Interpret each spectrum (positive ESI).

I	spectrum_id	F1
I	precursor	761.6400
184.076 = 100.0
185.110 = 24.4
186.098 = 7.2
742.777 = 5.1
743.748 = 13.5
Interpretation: Tentatively the lipid SM 38:1;O2 (C43H87N2O6P, [M+H]+). The selected precursor is its M+2 isotope peak. Estimated probability 0.65. It comes off at 21.9 min.

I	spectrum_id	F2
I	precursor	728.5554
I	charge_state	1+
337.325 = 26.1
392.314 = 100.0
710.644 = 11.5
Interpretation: Ion formula probably C41H79NO7P+. This scan alone may not settle the call. Estimated probability 0.80. It comes off at 21.9 min.
Peaks: 392.314: C24H42NO3+

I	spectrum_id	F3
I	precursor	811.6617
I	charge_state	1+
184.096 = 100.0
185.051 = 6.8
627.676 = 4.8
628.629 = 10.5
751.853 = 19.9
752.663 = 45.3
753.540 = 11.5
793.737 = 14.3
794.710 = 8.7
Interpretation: Tentatively the lipid SM 42:3;O2 (C47H91N2O6P, [M+H]+). This scan alone may not settle the call. Estimated probability 0.63. It comes off at 22.0 min.
Peaks: 184.096: C9H14NO3+; 627.676: C45H87+

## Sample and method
Sample origin: Homo sapiens
Acquired on: LTQ Velos ETD
Clinical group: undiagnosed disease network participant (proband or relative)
Method: LC-MS/MS lipidomics positive mode
Material: blood plasma
Study: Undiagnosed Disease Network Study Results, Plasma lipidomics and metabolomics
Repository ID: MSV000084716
